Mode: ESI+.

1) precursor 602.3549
large, above 25% of base peak | 166.0064, 384.1805 [C22H26NO5+]
small, below 25% | 219.1548, 241.1183 [C11H17N2O4+], 584.4078, 585.4922
Assignment: [M+Na]+ of C34H49N3O5, probably Cn1c(=O)n(Cc2cc(C(C)(C)C)c(O)c(C(C)(C)C)c2)c(=O)n(Cc2cc(C(C)(C)C)c(O)c(C(C)(C)C)c2)c1=O. This scan alone may not settle the call. (p = 0.73). RT 9.2 min.
Possible structures for C34H49N3O5 [M+Na]+ (probability): Cn1c(=O)n(Cc2cc(C(C)(C)C)c(O)c(C(C)(C)C)c2)c(=O)n(Cc2cc(C(C)(C)C)c(O)c(C(C)(C)C)c2)c1=O: 73% | something else: 27%

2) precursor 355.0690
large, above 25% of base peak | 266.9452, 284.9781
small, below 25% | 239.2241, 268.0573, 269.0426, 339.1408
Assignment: Likely siloxane background ion. This scan alone may not settle the call. (p = 0.93). RT 10.3 min.

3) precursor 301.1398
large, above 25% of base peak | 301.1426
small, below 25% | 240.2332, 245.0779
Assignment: Composition C16H22NaO4+; not identified further. This ion alone may not settle the call. RT 9.2 min.

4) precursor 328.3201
large, above 25% of base peak | 311.2941 [C20H39O2+ loss of NH3], 328.3208 [C20H42NO2+ precursor]
small, below 25% | 95.0852 [C7H11+], 97.1009 [C7H13+], 100.1119 [C6H14N+], 109.1010 [C8H13+], 111.1166, 123.1167 [C9H15+], 137.1322, 215.0707, 255.2318 [C16H31O2+ loss of C4H11N], 267.2680 [C18H35O+ loss of C2H7NO], 310.3103 [C20H40NO+ loss of H2O]
Assignment: Tentatively NAE 18:0, CCCCCCCCCCCCCCCCCC(=O)NCCO or a related isomer (C20H41NO2, [M+H]+). (p = 0.70). RT 11.0 min.
Possible structures for C20H41NO2 [M+H]+ (probability): NAE 18:0, CCCCCCCCCCCCCCCCCC(=O)NCCO: 70% | something else: 30%

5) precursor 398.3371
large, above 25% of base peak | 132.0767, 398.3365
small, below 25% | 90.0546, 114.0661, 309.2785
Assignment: Ranked ion formulas (unconfirmed): C22H44N3O3+ (83% of fragment height). The first would be C22H43N3O3 as [M+H]+. If C22H44N3O3+: fragments: 309.2785 C20H37O2+, 132.0767 C4H10N3O2+. RT 9.0 min.

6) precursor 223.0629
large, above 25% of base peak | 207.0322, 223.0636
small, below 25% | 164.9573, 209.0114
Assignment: Likely siloxane background ion. (p = 0.95). RT 10.4 min.

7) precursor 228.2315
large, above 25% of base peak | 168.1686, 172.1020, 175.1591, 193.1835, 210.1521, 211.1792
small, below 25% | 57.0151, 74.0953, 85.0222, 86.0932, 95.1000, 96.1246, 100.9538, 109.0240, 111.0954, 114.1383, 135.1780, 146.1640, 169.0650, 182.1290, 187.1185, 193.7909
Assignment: Ion formula probably C14H30NO+. This scan alone may not settle the call. RT 9.3 min.

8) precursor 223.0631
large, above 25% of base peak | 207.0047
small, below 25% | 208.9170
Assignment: Likely siloxane background ion. This scan alone may not settle the call. (p = 0.93). RT 10.2 min.

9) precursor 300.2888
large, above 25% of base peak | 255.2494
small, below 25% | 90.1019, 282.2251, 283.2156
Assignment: Composition C18H38NO2+; not identified further. This scan alone may not settle the call. Some main peaks are unassigned, so the spectrum may be mixed. RT 9.9 min.

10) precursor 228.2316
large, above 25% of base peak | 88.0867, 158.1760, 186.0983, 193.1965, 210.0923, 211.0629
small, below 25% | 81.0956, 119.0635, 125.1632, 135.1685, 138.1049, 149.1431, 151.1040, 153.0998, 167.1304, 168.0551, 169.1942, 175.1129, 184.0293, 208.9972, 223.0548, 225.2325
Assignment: Ion formula probably C14H30NO+. This scan alone may not settle the call. RT 9.6 min.

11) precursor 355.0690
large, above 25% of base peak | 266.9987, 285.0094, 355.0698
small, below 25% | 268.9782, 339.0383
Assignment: Likely siloxane background ion. (p = 0.95). RT 10.3 min.

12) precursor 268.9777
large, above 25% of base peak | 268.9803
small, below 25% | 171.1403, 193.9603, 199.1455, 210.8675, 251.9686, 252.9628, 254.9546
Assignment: Likely inorganic or metal-containing ion. (p = 0.65). RT 10.4 min.

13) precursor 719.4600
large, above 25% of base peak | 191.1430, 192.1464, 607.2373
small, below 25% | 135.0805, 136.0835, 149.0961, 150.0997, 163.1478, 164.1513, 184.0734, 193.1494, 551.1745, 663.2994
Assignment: By mass alone: 149.0961 C10H13O+, 135.0805 C9H11O+. RT 10.8 min.

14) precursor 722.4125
large, above 25% of base peak | 532.2783, 722.4132 [C42H57N3NaO6+ precursor]
small, below 25% | 191.1431 [C13H19O+], 213.1251 [C13H18NaO+]
Assignment: Tentatively Antioxidant TH-1790, Cc1cc(C(C)(C)C)c(O)c(C)c1Cn1c(=O)n(Cc2c(C)cc(C(C)(C)C)c(O)c2C)c(=O)n(Cc2c(C)cc(C(C)(C)C)c(O)c2C)c1=O (C42H57N3O6, [M+Na]+). Class: Benzene and substituted derivatives. (p = 0.57). RT 10.7 min.
Possible structures for C42H57N3O6 [M+Na]+ (probability): Antioxidant TH-1790, Cc1cc(C(C)(C)C)c(O)c(C)c1Cn1c(=O)n(Cc2c(C)cc(C(C)(C)C)c(O)c2C)c(=O)n(Cc2c(C)cc(C(C)(C)C)c(O)c2C)c1=O: 57% | CCc1cc(Cn2c(=O)n(Cc3cc(CC)c(O)c(C(C)(C)C)c3)c(=O)n(Cc3cc(CC)c(O)c(C(C)(C)C)c3)c2=O)cc(C(C)(C)C)c1O: 4% | CC(C)c1cc(Cn2c(=O)n(Cc3cc(C(C)C)c(O)c(C(C)C)c3)c(=O)n(Cc3cc(C(C)C)c(O)c(C(C)C)c3)c2=O)cc(C(C)C)c1O: 4% | something else: 35%

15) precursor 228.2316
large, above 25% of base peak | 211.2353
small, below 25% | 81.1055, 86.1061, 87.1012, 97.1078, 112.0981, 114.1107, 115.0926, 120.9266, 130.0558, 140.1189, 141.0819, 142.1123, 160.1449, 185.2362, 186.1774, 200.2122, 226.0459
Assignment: Ion formula probably C14H30NO+. This scan alone may not settle the call. RT 9.5 min.

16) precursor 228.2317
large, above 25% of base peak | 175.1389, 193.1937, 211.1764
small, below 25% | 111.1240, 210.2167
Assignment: Ion formula probably C14H30NO+. Some main peaks are unassigned, so the spectrum may be mixed. RT 10.4 min.

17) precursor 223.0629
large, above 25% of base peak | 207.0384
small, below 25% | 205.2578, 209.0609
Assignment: Likely siloxane background ion. This scan alone may not settle the call. (p = 0.93). RT 10.4 min.

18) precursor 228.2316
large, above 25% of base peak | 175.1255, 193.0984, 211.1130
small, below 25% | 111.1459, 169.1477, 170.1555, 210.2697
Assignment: Ion formula probably C14H30NO+. This scan alone may not settle the call. Some main peaks are unassigned, so the spectrum may be mixed. RT 9.9 min.

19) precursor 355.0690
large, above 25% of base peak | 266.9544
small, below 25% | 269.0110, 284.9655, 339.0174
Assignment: Likely inorganic or metal-containing ion. (p = 0.65). RT 10.2 min.

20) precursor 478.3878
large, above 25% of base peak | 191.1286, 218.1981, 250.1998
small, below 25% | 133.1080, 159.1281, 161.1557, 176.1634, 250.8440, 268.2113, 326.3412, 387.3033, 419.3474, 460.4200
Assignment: Composition C29H52NO4+; not identified further. This scan alone may not settle the call. RT 10.8 min.

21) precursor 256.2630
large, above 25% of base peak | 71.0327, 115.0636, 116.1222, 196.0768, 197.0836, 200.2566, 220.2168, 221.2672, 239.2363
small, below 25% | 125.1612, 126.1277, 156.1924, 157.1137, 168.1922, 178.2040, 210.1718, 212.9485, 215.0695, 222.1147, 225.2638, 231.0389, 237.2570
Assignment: Ion formula probably C16H34NO+. RT 10.5 min.

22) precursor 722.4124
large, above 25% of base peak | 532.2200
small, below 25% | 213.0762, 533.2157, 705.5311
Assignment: Tentatively Antioxidant TH-1790, Cc1cc(C(C)(C)C)c(O)c(C)c1Cn1c(=O)n(Cc2c(C)cc(C(C)(C)C)c(O)c2C)c(=O)n(Cc2c(C)cc(C(C)(C)C)c(O)c2C)c1=O (C42H57N3O6, [M+Na]+). This scan alone may not settle the call. (p = 0.53). RT 10.9 min.
Possible structures for C42H57N3O6 [M+Na]+ (probability): Antioxidant TH-1790, Cc1cc(C(C)(C)C)c(O)c(C)c1Cn1c(=O)n(Cc2c(C)cc(C(C)(C)C)c(O)c2C)c(=O)n(Cc2c(C)cc(C(C)(C)C)c(O)c2C)c1=O: 53% | CCc1cc(Cn2c(=O)n(Cc3cc(CC)c(O)c(C(C)(C)C)c3)c(=O)n(Cc3cc(CC)c(O)c(C(C)(C)C)c3)c2=O)cc(C(C)(C)C)c1O: 3% | CC(C)c1cc(Cn2c(=O)n(Cc3cc(C(C)C)c(O)c(C(C)C)c3)c(=O)n(Cc3cc(C(C)C)c(O)c(C(C)C)c3)c2=O)cc(C(C)C)c1O: 3% | something else: 41%

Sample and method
Source: Homo sapiens
Instrument: LTQ Velos ETD
Preparation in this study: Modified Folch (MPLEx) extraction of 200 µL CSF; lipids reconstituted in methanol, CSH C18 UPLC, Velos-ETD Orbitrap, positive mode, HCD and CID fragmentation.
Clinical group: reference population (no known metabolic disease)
Material: cerebrospinal fluid
Method: lipidomics LC-MS/MS positive mode
Title: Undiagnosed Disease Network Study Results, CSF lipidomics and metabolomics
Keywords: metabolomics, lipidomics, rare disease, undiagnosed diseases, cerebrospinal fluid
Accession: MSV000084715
